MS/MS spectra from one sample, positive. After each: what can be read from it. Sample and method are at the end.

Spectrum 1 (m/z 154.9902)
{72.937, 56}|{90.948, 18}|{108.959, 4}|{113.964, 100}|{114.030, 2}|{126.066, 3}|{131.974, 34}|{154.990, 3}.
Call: Likely inorganic or metal-containing ion. RT = 543 s

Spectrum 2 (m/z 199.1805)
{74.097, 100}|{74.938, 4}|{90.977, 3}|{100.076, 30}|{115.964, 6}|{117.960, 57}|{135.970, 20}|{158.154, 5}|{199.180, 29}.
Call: C11H23N2O+; most likely C11H22N2O as [M+H]+. No structure assigned. RT = 545 s.
Ranked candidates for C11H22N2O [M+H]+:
  3-cyclohexyl-1,1-diethylurea, CCN(CC)C(=O)NC1CCCCC1: 0.49
  something else: 0.51
Fragment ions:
  74.097 C4H12N+
  100.076 C5H10NO+ (loss of C6H13N)
  158.154 C9H20NO+ (loss of C2H3N)
  199.180 precursor

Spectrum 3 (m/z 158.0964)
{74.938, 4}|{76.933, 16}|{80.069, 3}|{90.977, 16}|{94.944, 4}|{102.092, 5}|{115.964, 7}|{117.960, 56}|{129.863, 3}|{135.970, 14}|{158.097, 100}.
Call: Likely inorganic or metal-containing ion. RT = 545 s

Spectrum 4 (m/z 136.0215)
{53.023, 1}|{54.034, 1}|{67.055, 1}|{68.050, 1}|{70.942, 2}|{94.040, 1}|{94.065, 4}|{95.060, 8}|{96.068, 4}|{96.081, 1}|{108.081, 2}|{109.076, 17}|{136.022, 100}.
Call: Tentative composition C7H6NS+. This scan alone may not settle the call. RT = 545 s

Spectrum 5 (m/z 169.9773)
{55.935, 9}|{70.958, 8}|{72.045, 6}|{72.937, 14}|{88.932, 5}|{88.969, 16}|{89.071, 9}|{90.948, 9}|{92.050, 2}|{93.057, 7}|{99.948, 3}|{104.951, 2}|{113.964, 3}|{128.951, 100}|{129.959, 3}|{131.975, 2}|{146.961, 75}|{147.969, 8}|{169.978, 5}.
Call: Likely inorganic or metal-containing ion. RT = 548 s

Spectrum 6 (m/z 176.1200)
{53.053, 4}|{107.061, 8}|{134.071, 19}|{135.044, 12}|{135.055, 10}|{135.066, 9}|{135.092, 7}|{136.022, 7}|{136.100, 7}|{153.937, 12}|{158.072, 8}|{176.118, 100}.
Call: Low-mass fragments fit 135.092 C8H11N2+, 134.071 C7H8N3+, 107.061 C6H7N2+. No formula scored well. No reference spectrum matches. RT = 548 s

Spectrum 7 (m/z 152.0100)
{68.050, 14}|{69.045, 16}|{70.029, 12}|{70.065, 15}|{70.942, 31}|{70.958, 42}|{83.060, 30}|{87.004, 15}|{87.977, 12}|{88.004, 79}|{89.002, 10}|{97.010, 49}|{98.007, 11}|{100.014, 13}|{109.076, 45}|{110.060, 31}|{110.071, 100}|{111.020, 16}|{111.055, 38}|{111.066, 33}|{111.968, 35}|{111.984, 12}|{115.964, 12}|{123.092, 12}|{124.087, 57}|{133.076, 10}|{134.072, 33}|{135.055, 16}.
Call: Low-mass fragments fit 70.029 C3H4NO+, 68.050 C4H6N+. No formula scored well. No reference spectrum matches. RT = 549 s

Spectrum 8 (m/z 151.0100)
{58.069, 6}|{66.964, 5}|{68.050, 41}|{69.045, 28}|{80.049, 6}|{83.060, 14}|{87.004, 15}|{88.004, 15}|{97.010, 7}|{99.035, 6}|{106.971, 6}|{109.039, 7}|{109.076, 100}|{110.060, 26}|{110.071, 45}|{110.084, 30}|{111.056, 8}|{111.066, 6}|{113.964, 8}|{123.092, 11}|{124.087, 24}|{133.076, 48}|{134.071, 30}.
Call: No formula scored well. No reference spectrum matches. RT = 549 s

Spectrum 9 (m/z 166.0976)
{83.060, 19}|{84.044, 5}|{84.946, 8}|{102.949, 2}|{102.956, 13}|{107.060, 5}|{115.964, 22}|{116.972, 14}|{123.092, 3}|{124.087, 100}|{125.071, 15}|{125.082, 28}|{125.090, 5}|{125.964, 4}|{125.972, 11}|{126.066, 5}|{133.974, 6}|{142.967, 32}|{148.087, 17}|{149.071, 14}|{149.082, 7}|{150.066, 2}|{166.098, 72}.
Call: C8H12N3O+; most likely C8H11N3O as [M+H]+. No structure assigned. RT = 551 s.
Fragment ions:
  83.060 C4H7N2+ (loss of C4H5NO)
  84.044 C4H6NO+ (loss of C4H6N2)
  107.060 C6H7N2+ (loss of C2H5NO)
  124.087 C6H10N3+ (loss of C2H2O)
  125.071 C6H9N2O+ (loss of C2H3N)
  126.066 C5H8N3O+ (loss of C3H4)
  148.087 C8H10N3+ (loss of H2O)
  149.071 C8H9N2O+ (loss of NH3)
  166.098 precursor

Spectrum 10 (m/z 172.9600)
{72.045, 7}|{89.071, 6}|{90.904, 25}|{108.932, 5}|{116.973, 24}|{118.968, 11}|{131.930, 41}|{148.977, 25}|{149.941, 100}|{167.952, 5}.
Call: Likely inorganic or metal-containing ion. RT = 552 s

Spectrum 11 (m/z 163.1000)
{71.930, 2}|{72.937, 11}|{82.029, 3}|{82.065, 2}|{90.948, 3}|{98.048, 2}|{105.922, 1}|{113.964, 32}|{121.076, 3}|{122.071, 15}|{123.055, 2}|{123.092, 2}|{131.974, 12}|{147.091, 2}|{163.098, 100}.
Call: No formula scored well. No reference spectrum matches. RT = 553 s

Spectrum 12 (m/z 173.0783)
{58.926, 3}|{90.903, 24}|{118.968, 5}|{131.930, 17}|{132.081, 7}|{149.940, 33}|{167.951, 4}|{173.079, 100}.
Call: Likely inorganic or metal-containing ion. RT = 554 s

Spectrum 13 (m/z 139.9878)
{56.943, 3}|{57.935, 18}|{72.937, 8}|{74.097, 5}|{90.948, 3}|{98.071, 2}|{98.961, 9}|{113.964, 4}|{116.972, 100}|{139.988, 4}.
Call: Likely inorganic or metal-containing ion. RT = 555 s

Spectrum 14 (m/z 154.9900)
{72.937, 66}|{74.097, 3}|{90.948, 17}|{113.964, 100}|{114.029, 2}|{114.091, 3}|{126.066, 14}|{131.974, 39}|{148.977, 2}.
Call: Likely inorganic or metal-containing ion. RT = 556 s

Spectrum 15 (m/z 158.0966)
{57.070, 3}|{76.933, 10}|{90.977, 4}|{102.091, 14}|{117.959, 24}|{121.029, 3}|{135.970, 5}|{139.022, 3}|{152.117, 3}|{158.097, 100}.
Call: Likely inorganic or metal-containing ion. This scan alone may not settle the call. RT = 556 s

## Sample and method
Species: Rattus norvegicus
MS platform: Q Exactive
Run details: setting: site MI; material: cecum; extract: 50% MeOH; method: C18 reverse phase, positive mode, Q Exactive
Study: CMI - SEED - Cecum Metabolomics
